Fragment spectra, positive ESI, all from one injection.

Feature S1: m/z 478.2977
Peak: 478.299 / 260 = C27H44NO4S+ precursor; Peak: 399.341 / 94; Peak: 398.340 / 255 = C27H44NO+ loss of SO3; Peak: 382.343 / 109 = C27H44N+ loss of O4S; Peak: 381.331 / 213; Peak: 380.330 / 999 = C27H42N+ loss of H2O4S; Peak: 168.102 / 33
Tentative composition C27H44NO4S+. Observed at 4.4 min.

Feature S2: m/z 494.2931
Peak: 494.291 / 222 = C27H44NO5S+ precursor; Peak: 492.209 / 30; Peak: 461.255 / 37; Peak: 416.342 / 83; Peak: 415.338 / 346; Peak: 414.335 / 999 = C27H44NO2+ loss of SO3; Peak: 398.340 / 72 = C27H44NO+ loss of O4S; Peak: 397.331 / 172; Peak: 396.327 / 497 = C27H42NO+ loss of H2O4S
Ion C27H44NO5S+, likely [M+H]+ of C27H43NO5S; structure open. Observed at 4.2 min.

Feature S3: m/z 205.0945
Peak: 170.056 / 135; Peak: 146.058 / 841 = C7H9NNaO+ loss of C2H5NO; Peak: 144.078 / 416 = C8H11NNa+ loss of CH3NO2; Peak: 143.070 / 499; Peak: 142.062 / 247 = C8H9NNa+ loss of CH5NO2; Peak: 132.079 / 289 = C7H11NNa+ loss of C2H3NO2; Peak: 130.064 / 247 = C9H8N+ loss of H6NNaO2; Peak: 118.063 / 999 = C6H9NNa+ loss of C3H5NO2; Peak: 117.057 / 157; Peak: 115.052 / 240
Ion C9H14N2NaO2+, likely [M+Na]+ of C9H14N2O2; structure open. This ion alone may not settle the call. Observed at 0.9 min.

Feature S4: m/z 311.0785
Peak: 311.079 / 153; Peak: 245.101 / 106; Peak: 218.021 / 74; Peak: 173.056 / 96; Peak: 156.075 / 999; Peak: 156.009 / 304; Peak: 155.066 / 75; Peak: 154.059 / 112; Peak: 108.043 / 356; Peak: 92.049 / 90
Likely Sulfadimethoxine, COc1cc(NS(=O)(=O)c2ccc(N)cc2)nc(OC)n1 (C12H14N4O4S, [M+H]+). Some main peaks are unassigned, so the spectrum may be mixed. Observed at 3.8 min.

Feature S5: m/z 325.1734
Peak: 325.172 / 999 = C14H26N2NaO5+ precursor; Peak: 307.165 / 75 = C14H24N2NaO4+ loss of H2O; Peak: 225.121 / 208; Peak: 207.111 / 102; Peak: 112.072 / 48 = C4H11NNaO+
Tentative composition C14H26N2NaO5+. Observed at 2.7 min.
Candidates for C14H26N2O5 [M+Na]+, with the chance of each: CC(NC(=O)CCCCCNC(=O)OC(C)(C)C)C(=O)O, p=0.11; not listed, p=0.89

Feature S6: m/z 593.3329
Peak: 593.333 / 460 = C33H45N4O6+ precursor; Peak: 591.316 / 24; Peak: 470.260 / 59; Peak: 469.255 / 193 = C28H37O6+; Peak: 468.248 / 196; Peak: 346.179 / 28; Peak: 345.175 / 218; Peak: 344.171 / 999; Peak: 343.164 / 602 = C19H23N2O4+
Ion C33H45N4O6+, likely [M+H]+ of C33H44N4O6; structure open. Likely class: Tetrapyrroles and derivatives. Observed at 4.1 min.
Candidates for C33H44N4O6 [M+H]+, with the chance of each: CCC1=C(C)C(Cc2[nH]c(C=C3N=C(CC4NC(=O)C(C)C4CC)C(C)=C3CCC(=O)O)c(CCC(=O)O)c2C)NC1=O (in silico), p=0.16; not listed, p=0.84

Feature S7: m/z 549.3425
Peak: 549.344 / 330; Peak: 426.270 / 99; Peak: 425.266 / 222 = C27H37O4+; Peak: 424.257 / 185 = C25H34N3O3+; Peak: 302.186 / 32; Peak: 301.185 / 241; Peak: 300.180 / 999; Peak: 299.173 / 567; Peak: 227.153 / 21
Ion C32H45N4O4+, likely [M+H]+ of C32H44N4O4; structure open. Likely class: Tetrapyrroles and derivatives. This scan alone may not settle the call. Observed at 4.6 min.

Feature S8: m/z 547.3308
Peak: 547.326 / 166 = C32H43N4O4+ precursor; Peak: 453.258 / 50; Peak: 424.246 / 88; Peak: 423.243 / 331; Peak: 422.243 / 999 = C25H32N3O3+; Peak: 362.225 / 62 = C23H28N3O+; Peak: 349.214 / 57; Peak: 256.150 / 53; Peak: 255.146 / 255
Ion C32H43N4O4+, likely [M+H]+ of C32H42N4O4; structure open. Observed at 5.2 min.

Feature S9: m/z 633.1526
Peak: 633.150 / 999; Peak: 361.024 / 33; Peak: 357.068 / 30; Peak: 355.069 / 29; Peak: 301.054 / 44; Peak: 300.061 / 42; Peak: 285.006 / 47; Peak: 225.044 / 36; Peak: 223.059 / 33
Reads as siloxane background ion. This scan alone may not settle the call. Observed at 9.0 min.

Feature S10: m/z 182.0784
Peak: 147.042 / 99; Peak: 137.076 / 64; Peak: 136.074 / 848 = C6H11NNaO+ loss of CH2O2; Peak: 123.042 / 614 = C5H8NaO2+ loss of C2H5NO; Peak: 119.047 / 743 = C6H8NaO+ loss of CH5NO2; Peak: 118.063 / 100 = C6H9NNa+ loss of CH2O2 + H2O; Peak: 107.048 / 234 = C7H7O+ loss of H6NNaO2; Peak: 95.048 / 347 = C6H7O+ loss of CH6NNaO2; Peak: 92.057 / 70; Peak: 91.054 / 999 = C7H7+ loss of H6NNaO3
Ion C7H13NNaO3+, likely [M+Na]+ of C7H13NO3; structure open. This ion alone may not settle the call. Observed at 0.3 min.

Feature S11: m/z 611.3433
Peak: 294.186 / 200; Peak: 293.184 / 694; Peak: 276.177 / 83; Peak: 275.173 / 463; Peak: 233.161 / 67 = C9H21N4O3+; Peak: 180.099 / 167 = C5H14N3O4+; Peak: 169.103 / 80; Peak: 168.099 / 999 = C4H14N3O4+; Peak: 150.089 / 505; Peak: 126.088 / 69
Ion C33H47N4O7+, likely [M+H]+ of C33H46N4O7; structure open. Likely class: Tetrapyrroles and derivatives. Observed at 4.8 min.

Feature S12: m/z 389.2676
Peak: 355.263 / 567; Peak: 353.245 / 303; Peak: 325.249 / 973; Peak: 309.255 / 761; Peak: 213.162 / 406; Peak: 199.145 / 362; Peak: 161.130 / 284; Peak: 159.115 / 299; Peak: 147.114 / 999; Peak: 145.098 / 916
Ion formula C24H37O4+; adduct and structure open. This ion alone may not settle the call. Some main peaks are unassigned, so the spectrum may be mixed. Observed at 5.7 min.

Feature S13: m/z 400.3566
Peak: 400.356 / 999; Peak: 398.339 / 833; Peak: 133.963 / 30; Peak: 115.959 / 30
Tentative composition C27H46NO+. This scan alone may not settle the call. Observed at 5.0 min.

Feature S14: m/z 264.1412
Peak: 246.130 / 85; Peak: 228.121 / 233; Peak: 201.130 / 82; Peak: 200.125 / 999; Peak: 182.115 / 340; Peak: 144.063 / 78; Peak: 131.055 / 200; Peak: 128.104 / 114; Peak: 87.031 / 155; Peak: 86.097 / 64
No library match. Formula: undetermined. Mass differences fit 2 H2O to 228.121, CH2O2 + H2O to 200.125. Fragments with one fitting formula: 86.097 C5H12N+. Observed at 0.4 min.

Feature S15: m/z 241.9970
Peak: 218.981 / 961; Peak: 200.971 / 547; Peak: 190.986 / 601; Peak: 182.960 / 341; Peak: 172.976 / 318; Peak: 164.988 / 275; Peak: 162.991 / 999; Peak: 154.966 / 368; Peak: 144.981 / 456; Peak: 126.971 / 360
Reads as inorganic or metal-containing ion. Observed at 0.2 min.

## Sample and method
Sample origin: Homo sapiens
Acquired on: impact
Study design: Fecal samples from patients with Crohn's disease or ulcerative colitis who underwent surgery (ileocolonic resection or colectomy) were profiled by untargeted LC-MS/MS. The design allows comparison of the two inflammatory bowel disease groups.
Sample: treatment: surgery (ileocolonic resection or colectomy); material: feces; clinical group: Crohn's disease
Title: SEED Grants - IBD Fecal
